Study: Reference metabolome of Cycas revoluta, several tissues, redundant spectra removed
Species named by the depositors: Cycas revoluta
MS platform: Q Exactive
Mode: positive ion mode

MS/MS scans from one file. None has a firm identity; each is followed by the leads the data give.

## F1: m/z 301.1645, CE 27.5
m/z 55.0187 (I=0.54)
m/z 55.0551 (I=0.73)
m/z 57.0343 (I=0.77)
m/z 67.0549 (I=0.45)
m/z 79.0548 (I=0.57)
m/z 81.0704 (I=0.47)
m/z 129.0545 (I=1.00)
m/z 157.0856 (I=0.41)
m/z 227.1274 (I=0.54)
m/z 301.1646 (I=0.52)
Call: Small ions: 129.0545 C6H9O3+, 81.0704 C6H9+, 79.0548 C6H7+, 67.0549 C5H7+.

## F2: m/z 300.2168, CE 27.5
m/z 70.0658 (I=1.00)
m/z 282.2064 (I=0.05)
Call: Ion C16H30NO4+, likely [M+H]+ of C16H29NO4; structure open. Likely class: Carboxylic acids and derivatives. Estimated probability 0.84.
Peak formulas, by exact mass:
- 282.2064: C16H28NO3+ (loss of H2O)
- 70.0658: C4H8N+

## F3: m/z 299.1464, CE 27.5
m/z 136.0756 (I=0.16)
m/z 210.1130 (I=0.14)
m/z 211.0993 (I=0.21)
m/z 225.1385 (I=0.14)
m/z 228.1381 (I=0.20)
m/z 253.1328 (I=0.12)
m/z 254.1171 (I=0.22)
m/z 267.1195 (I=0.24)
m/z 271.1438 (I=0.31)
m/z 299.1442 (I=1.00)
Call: Neutral losses: CH4O to 267.1195. Small ions: 136.0756 C8H10NO+. Often a marker: 136.0756 (tyrosine immonium); isomers are possible.

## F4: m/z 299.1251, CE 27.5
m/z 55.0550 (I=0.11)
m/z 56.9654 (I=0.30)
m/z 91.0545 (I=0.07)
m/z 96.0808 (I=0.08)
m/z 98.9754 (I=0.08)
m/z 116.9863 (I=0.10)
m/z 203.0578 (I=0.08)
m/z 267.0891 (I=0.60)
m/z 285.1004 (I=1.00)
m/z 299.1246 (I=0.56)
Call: Small ions: 96.0808 C6H10N+, 91.0545 C7H7+.

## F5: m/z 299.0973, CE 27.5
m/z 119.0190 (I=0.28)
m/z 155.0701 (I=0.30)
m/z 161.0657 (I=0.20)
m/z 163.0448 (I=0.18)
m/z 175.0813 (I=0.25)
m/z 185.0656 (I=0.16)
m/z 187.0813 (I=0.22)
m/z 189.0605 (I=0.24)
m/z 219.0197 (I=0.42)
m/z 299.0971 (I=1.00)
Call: No annotation.

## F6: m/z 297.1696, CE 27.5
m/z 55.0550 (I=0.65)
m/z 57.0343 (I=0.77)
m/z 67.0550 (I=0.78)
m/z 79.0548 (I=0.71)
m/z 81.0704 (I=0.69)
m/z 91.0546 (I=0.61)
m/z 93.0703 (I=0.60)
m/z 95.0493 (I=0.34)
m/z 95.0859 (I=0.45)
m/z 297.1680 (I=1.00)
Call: Small ions: 95.0859 C7H11+, 95.0493 C6H7O+, 93.0703 C7H9+, 91.0546 C7H7+, 81.0704 C6H9+, 79.0548 C6H7+. Often a marker: 91.0546 (benzyl or tropylium); isomers are possible.

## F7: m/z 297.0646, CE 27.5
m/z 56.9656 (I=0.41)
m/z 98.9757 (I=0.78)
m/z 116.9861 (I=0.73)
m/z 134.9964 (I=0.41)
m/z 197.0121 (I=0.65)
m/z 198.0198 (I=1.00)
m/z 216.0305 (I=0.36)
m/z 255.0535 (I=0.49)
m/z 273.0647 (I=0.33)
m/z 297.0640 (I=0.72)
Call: Neutral losses: C2H2O to 255.0535.

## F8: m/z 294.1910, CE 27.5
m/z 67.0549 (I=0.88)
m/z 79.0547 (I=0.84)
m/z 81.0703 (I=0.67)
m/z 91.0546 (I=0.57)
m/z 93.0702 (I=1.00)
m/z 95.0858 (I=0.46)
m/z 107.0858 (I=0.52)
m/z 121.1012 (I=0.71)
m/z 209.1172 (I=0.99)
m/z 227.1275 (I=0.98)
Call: Ion C13H28NO6+, likely [M+NH4]+ of C13H24O6; structure open. Estimated probability 0.89.
Peak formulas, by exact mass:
- 227.1275: C12H19O4+ (loss of CH9NO2)
- 209.1172: C12H17O3+ (loss of CH11NO3)
- 121.1012: C9H13+ (loss of C4H15NO6)
- 107.0858: C8H11+ (loss of C5H17NO6)
- 95.0858: C7H11+ (loss of C6H17NO6)
- 93.0702: C7H9+
- 91.0546: C7H7+
- 81.0703: C6H9+
- 79.0547: C6H7+
- 67.0549: C5H7+

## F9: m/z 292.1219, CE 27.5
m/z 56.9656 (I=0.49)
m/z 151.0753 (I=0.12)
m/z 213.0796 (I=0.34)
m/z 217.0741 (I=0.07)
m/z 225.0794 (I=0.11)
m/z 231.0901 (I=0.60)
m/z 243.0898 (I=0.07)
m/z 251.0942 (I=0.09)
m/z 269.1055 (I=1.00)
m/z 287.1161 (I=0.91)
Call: Likely metal adduct ion. Estimated probability 0.78.

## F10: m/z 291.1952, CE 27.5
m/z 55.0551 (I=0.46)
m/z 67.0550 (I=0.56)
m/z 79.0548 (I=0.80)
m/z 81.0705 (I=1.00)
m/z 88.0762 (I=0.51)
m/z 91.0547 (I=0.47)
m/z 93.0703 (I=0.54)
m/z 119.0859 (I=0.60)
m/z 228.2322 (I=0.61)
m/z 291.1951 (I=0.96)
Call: Small ions: 119.0859 C9H11+, 93.0703 C7H9+, 91.0547 C7H7+, 88.0762 C4H10NO+, 81.0705 C6H9+, 79.0548 C6H7+. Often a marker: 91.0547 (benzyl or tropylium); isomers are possible.

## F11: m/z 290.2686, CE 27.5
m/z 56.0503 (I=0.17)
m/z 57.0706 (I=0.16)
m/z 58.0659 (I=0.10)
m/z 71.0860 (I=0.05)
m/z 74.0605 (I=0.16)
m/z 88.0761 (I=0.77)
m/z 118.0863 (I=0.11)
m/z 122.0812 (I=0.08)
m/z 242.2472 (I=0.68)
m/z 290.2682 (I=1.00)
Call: Tentatively N,N-bis(2-hydroxyethyl)dodecan-1-amine oxide, CCCCCCCCCCCC[N+]([O-])(CCO)CCO or a related isomer (C16H35NO3, [M+H]+). Estimated probability 0.52.
Peak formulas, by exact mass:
- 290.2682: C16H36NO3+ precursor
- 242.2472: C15H32NO+ (loss of CH4O2)
- 122.0812: C4H12NO3+ (loss of C12H24)
- 118.0863: C5H12NO2+ (loss of C11H24O)
- 88.0761: C4H10NO+
- 74.0605: C3H8NO+
- 71.0860: C5H11+
- 58.0659: C3H8N+
- 57.0706: C4H9+
- 56.0503: C3H6N+
Structure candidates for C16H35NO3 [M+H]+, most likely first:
- N,N-bis(2-hydroxyethyl)dodecan-1-amine oxide, CCCCCCCCCCCC[N+]([O-])(CCO)CCO, p=52%
- not listed, p=48%

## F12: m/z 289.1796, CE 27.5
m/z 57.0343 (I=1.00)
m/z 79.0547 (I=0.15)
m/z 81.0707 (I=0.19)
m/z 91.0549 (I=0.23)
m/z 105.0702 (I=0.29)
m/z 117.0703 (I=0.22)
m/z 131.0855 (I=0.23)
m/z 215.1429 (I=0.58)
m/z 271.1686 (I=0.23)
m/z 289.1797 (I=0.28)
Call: A weak lead: FA 18:6;O, C18H24O3, [M+H]+. Estimated probability 0.67.
Peak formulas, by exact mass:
- 289.1797: C18H25O3+ precursor
- 271.1686: C18H23O2+ (loss of H2O)
- 215.1429: C15H19O+ (loss of C3H6O2)
- 131.0855: C10H11+ (loss of C8H14O3)
- 117.0703: C9H9+ (loss of C9H16O3)
- 105.0702: C8H9+ (loss of C10H16O3)
- 91.0549: C7H7+ (loss of C11H18O3)
- 81.0707: C6H9+
- 79.0547: C6H7+
- 57.0343: C3H5O+

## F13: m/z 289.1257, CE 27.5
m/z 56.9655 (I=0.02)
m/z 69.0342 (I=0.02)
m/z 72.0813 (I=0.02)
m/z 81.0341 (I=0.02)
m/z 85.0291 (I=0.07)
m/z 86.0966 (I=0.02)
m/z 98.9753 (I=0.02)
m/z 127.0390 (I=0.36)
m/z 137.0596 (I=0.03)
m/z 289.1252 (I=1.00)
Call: Tentative formulas, best first: C11H22NaO7+ (score 0.52, explains 58%). Top candidate: [M+Na]+ of C11H22O7. Under C11H22NaO7+: main product ions: 137.0596 C8H9O2+, 127.0390 C6H7O3+, 85.0291 C4H5O2+, 81.0341 C5H5O+, 69.0342 C4H5O+.

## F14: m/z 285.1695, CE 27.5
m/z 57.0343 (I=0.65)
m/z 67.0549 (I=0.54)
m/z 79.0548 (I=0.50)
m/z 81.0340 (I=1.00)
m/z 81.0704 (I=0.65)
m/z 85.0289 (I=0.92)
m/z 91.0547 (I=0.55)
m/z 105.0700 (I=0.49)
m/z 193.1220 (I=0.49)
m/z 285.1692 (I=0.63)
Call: Ion C15H25O5+, likely [M+H]+ of C15H24O5; structure open. Likely class: Fatty Acyls. Estimated probability 0.73.
Peak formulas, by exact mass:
- 285.1692: C15H25O5+ precursor
- 193.1220: C12H17O2+ (loss of C3H8O3)
- 105.0700: C8H9+ (loss of C7H16O5)
- 91.0547: C7H7+ (loss of C8H18O5)
- 85.0289: C4H5O2+
- 81.0704: C6H9+
- 81.0340: C5H5O+
- 79.0548: C6H7+
- 67.0549: C5H7+
- 57.0343: C3H5O+
Structure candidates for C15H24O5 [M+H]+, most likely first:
- O=C(CCCCCCCc1ccco1)OCC(O)CO (in silico), p=11%
- CCC=CCC1C(=O)CCC1CC(=O)OCC(O)CO, p=10%
- not listed, p=79%

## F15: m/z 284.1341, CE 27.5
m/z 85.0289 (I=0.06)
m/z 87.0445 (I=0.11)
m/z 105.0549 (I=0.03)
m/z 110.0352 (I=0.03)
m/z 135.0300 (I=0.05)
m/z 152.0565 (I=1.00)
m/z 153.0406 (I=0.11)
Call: Small ions: 87.0445 C4H7O2+.

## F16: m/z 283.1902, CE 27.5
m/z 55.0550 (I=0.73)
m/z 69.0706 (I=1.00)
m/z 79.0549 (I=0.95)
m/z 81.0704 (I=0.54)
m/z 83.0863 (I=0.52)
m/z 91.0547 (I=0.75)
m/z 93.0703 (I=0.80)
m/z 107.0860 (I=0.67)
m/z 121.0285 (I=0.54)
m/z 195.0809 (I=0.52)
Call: Small ions: 107.0860 C8H11+, 93.0703 C7H9+, 91.0547 C7H7+, 83.0863 C6H11+, 81.0704 C6H9+, 79.0549 C6H7+. Often a marker: 91.0547 (benzyl or tropylium); isomers are possible.

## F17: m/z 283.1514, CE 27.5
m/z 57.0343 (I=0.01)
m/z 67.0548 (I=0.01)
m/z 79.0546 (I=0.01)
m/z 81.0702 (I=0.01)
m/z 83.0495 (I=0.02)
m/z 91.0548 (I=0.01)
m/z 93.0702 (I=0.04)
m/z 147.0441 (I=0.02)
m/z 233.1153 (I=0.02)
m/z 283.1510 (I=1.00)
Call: Small ions: 93.0702 C7H9+, 91.0548 C7H7+, 83.0495 C5H7O+, 81.0702 C6H9+, 79.0546 C6H7+, 67.0548 C5H7+. Often a marker: 91.0548 (benzyl or tropylium); isomers are possible.

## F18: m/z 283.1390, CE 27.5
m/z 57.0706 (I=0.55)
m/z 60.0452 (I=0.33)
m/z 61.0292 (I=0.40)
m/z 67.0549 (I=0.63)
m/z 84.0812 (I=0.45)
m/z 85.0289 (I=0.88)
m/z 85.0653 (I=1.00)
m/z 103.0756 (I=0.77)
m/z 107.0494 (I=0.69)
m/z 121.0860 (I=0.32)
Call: Neutral losses: C6H10O5 to 121.0860, C6H12O6 to 103.0756. Small ions: 121.0860 C5H13O3+, 103.0756 C5H11O2+, 85.0653 C5H9O+, 84.0812 C5H10N+, 67.0549 C5H7+. Often a marker: 84.0812 (lysine or pipecolate immonium); isomers are possible.

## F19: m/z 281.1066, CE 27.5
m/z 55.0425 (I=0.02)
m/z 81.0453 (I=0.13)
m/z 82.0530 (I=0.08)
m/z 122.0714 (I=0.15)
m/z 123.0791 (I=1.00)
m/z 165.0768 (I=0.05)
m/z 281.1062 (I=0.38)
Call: Tentatively Cc1ncc(Cn2c(C)c(CCO)sc2=O)c(N)n1 (C12H16N4O2S, [M+H]+). Estimated probability 0.66.
Peak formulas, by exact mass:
- 281.1062: C12H17N4O2S+ precursor
- 165.0768: C7H9N4O+ (loss of C5H8OS)
- 123.0791: C6H9N3+•
- 122.0714: C6H8N3+ (loss of C6H9NO2S)
- 81.0453: C4H5N2+
Structure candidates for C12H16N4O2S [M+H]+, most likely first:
- Cc1ncc(Cn2c(C)c(CCO)sc2=O)c(N)n1, p=66%
- not listed, p=34%

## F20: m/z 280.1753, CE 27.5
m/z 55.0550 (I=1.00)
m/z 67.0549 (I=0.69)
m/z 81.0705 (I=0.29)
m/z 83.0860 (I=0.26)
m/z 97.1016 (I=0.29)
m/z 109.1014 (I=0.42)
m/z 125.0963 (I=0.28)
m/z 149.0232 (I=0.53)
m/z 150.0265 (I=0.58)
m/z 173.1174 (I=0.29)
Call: Ion C12H26NO6+, likely [M+NH4]+ of C12H22O6; structure open. Estimated probability 0.76.
Peak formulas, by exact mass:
- 173.1174: C9H17O3+ (loss of C3H9NO3)
- 125.0963: C8H13O+ (loss of C4H13NO5)
- 109.1014: C8H13+ (loss of C4H13NO6)
- 97.1016: C7H13+ (loss of C5H13NO6)
- 83.0860: C6H11+ (loss of C6H15NO6)
- 81.0705: C6H9+ (loss of C6H17NO6)
- 67.0549: C5H7+
- 55.0550: C4H7+

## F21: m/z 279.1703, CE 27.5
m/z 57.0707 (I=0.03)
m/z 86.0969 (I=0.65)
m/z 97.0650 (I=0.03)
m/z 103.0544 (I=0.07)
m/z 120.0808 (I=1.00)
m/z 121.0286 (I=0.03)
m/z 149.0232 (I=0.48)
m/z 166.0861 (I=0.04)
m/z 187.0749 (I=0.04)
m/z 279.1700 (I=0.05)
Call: Tentatively H-Ile-Phe, CCC(C)C(N)C(=O)NC(Cc1ccccc1)C(=O)O or a related isomer (C15H22N2O3, [M+H]+). Estimated probability 0.63.
Peak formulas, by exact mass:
- 279.1700: C15H23N2O3+ precursor
- 166.0861: C9H12NO2+ (loss of C6H11NO)
- 149.0232: C8H5O3+ (loss of C7H18N2)
- 120.0808: C8H10N+ (loss of C7H13NO3)
- 103.0544: C8H7+ (loss of C7H16N2O3)
- 86.0969: C5H12N+ (loss of C10H11NO3)
Structure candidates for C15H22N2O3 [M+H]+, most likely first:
- H-Leu-Phe-OH, CC(C)CC(N)C(=O)NC(Cc1ccccc1)C(=O)O, p=12%
- H-Phe-Leu-OH, CC(C)CC(NC(=O)C(N)Cc1ccccc1)C(=O)O, p=6%
- H-Ile-Phe, CCC(C)C(N)C(=O)NC(Cc1ccccc1)C(=O)O, p=5%
- Phenylalanylisoleucine, CCC(C)C(NC(=O)C(N)Cc1ccccc1)C(=O)O, p=3%
- not listed, p=74%

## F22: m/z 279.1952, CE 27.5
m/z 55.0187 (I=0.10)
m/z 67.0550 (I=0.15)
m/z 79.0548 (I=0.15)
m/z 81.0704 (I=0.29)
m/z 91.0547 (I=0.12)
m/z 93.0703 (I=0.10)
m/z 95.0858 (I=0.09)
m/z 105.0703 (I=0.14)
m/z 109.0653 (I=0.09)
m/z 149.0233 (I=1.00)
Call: The ion is C17H27O3+.

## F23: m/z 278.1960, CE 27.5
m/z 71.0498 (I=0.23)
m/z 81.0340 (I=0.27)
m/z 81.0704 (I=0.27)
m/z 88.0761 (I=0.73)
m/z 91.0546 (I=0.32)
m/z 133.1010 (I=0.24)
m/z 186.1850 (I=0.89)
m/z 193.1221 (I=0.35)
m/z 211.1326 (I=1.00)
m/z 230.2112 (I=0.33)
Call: Tentative composition C13H28NO5+. Estimated probability 0.78.
Peak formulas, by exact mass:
- 211.1326: C12H19O3+ (loss of CH9NO2)
- 193.1221: C12H17O2+ (loss of CH11NO3)
- 186.1850: C11H24NO+ (loss of C2H4O4)
- 133.1010: C10H13+ (loss of C3H15NO5)
- 91.0546: C7H7+ (loss of C6H21NO5)
- 81.0704: C6H9+ (loss of C7H19NO5)
- 81.0340: C5H5O+ (loss of C8H23NO4)
- 71.0498: C4H7O+

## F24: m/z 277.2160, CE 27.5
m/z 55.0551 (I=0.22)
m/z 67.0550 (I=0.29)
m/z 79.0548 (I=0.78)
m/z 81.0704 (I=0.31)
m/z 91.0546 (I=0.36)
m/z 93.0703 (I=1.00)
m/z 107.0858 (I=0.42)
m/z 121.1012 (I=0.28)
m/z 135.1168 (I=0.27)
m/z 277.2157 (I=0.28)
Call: Probably FA 18:3;O, C18H30O3, as [M+H-H2O]+. Estimated probability 0.71.
Peak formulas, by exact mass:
- 277.2157: C18H29O2+ precursor
- 135.1168: C10H15+ (loss of C8H14O2)
- 121.1012: C9H13+ (loss of C9H16O2)
- 107.0858: C8H11+ (loss of C10H18O2)
- 93.0703: C7H9+ (loss of C11H20O2)
- 91.0546: C7H7+ (loss of C11H22O2)
- 81.0704: C6H9+ (loss of C12H20O2)
- 79.0548: C6H7+ (loss of C12H22O2)
- 67.0550: C5H7+
- 55.0551: C4H7+

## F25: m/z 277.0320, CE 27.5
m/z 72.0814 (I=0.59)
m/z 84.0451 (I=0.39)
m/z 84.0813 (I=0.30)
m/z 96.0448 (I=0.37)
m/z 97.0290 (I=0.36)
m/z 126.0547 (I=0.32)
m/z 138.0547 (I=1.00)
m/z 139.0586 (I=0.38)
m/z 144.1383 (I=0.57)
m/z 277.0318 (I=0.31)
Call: Small ions: 97.0290 C5H5O2+, 96.0448 C5H6NO+, 84.0451 C4H6NO+, 72.0814 C4H10N+. Often a marker: 84.0451 (glutamate or glutamine fragment); isomers are possible.

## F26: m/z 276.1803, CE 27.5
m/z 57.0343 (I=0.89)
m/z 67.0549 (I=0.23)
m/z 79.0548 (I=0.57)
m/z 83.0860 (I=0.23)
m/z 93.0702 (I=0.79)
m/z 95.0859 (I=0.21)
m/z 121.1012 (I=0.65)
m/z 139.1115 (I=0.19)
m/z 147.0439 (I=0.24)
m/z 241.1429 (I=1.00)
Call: A weak lead: MG 10:2;O, C13H22O5, [M+NH4]+. Estimated probability 0.53.
Peak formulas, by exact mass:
- 241.1429: C13H21O4+ (loss of H2O + NH3)
- 147.0439: C9H7O2+ (loss of C4H19NO3)
- 139.1115: C9H15O+ (loss of C4H11NO4)
- 121.1012: C9H13+ (loss of C4H13NO5)
- 95.0859: C7H11+ (loss of C6H15NO5)
- 93.0702: C7H9+ (loss of C6H17NO5)
- 83.0860: C6H11+ (loss of C7H15NO5)
- 79.0548: C6H7+ (loss of C7H19NO5)
- 67.0549: C5H7+
- 57.0343: C3H5O+

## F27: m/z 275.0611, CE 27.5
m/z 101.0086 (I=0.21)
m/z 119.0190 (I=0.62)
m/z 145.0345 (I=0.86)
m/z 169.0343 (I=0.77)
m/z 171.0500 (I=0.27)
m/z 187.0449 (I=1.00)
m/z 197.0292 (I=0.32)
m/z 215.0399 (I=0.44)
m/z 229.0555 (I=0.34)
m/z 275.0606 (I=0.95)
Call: Neutral losses: CH2O2 to 229.0555, C2H4O2 to 215.0399.

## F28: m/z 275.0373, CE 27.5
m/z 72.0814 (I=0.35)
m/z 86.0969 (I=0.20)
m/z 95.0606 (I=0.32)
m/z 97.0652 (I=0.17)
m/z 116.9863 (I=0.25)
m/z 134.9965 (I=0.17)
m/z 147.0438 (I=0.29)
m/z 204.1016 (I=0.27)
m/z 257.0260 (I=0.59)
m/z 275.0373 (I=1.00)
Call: Neutral losses: H2O to 257.0260. Small ions: 95.0606 C5H7N2+, 72.0814 C4H10N+.

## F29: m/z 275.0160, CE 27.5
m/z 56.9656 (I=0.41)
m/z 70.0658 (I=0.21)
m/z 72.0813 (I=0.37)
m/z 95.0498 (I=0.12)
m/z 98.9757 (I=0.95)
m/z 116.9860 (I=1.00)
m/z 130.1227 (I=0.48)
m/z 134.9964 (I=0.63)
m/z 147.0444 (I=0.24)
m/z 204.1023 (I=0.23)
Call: Small ions: 72.0813 C4H10N+, 70.0658 C4H8N+. Often a marker: 70.0658 (proline immonium); isomers are possible.

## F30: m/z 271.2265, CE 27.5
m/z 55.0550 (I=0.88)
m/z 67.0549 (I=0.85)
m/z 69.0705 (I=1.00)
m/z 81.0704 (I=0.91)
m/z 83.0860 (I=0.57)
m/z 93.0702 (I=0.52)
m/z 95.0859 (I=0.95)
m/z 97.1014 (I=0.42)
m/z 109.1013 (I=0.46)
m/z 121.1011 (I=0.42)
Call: The ion is C16H31O3+. Likely class: Fatty Acyls. Estimated probability 1.00.
Peak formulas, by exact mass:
- 121.1011: C9H13+ (loss of C7H18O3)
- 109.1013: C8H13+ (loss of C8H18O3)
- 97.1014: C7H13+ (loss of C9H18O3)
- 95.0859: C7H11+ (loss of C9H20O3)
- 93.0702: C7H9+ (loss of C9H22O3)
- 83.0860: C6H11+ (loss of C10H20O3)
- 81.0704: C6H9+ (loss of C10H22O3)
- 69.0705: C5H9+
- 67.0549: C5H7+
- 55.0550: C4H7+

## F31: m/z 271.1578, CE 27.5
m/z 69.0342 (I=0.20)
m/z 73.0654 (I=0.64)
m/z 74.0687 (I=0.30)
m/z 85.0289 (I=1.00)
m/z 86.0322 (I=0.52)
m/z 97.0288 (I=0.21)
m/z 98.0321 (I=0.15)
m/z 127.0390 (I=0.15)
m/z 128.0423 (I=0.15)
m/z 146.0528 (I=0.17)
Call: Small ions: 73.0654 C4H9O+, 69.0342 C4H5O+.

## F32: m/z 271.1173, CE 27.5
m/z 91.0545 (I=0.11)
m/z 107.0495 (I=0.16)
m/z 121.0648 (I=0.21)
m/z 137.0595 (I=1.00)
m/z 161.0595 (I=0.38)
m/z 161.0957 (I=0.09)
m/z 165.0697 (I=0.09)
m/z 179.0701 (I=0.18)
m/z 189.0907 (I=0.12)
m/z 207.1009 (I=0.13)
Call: Ion C13H19O6+, likely [M+H]+ of C13H18O6; structure open. Estimated probability 0.90.
Peak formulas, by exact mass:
- 207.1009: C12H15O3+ (loss of CH2O2 + H2O)
- 189.0907: C12H13O2+ (loss of CH6O4)
- 179.0701: C10H11O3+ (loss of C3H8O3)
- 161.0957: C11H13O+ (loss of C2H6O5)
- 161.0595: C10H9O2+ (loss of C3H10O4)
- 137.0595: C8H9O2+ (loss of C5H10O4)
- 121.0648: C8H9O+ (loss of C5H10O5)
- 107.0495: C7H7O+ (loss of C6H12O5)
- 91.0545: C7H7+ (loss of C6H12O6)

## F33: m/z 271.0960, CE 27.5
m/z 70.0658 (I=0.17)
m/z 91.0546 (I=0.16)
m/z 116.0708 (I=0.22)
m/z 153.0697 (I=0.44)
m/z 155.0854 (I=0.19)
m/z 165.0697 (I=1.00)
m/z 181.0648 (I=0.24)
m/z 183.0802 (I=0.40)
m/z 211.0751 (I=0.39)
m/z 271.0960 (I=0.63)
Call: Neutral losses: C2H4O2 to 211.0751. Small ions: 155.0854 C12H11+, 116.0708 C5H10NO2+, 91.0546 C7H7+. Often a marker: 91.0546 (benzyl or tropylium); isomers are possible.

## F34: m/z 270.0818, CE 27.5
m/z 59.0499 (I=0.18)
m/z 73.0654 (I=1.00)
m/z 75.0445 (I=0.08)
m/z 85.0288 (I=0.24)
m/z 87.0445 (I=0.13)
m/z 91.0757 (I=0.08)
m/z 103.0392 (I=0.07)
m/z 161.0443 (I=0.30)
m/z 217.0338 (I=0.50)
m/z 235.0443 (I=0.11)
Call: Ion C8H16NO9+, likely [M+NH4]+ of C8H12O9; structure open. Estimated probability 0.80.
Peak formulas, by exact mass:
- 235.0443: C8H11O8+ (loss of H2O + NH3)
- 217.0338: C8H9O7+ (loss of 2 H2O + NH3)
- 161.0443: C6H9O5+ (loss of C2H7NO4)
- 103.0392: C4H7O3+ (loss of C4H9NO6)
- 91.0757: C4H11O2+ (loss of C4H5NO7)
- 87.0445: C4H7O2+ (loss of C4H9NO7)
- 85.0288: C4H5O2+ (loss of C4H11NO7)
- 75.0445: C3H7O2+ (loss of C5H9NO7)
- 73.0654: C4H9O+ (loss of C4H7NO8)
- 59.0499: C3H7O+
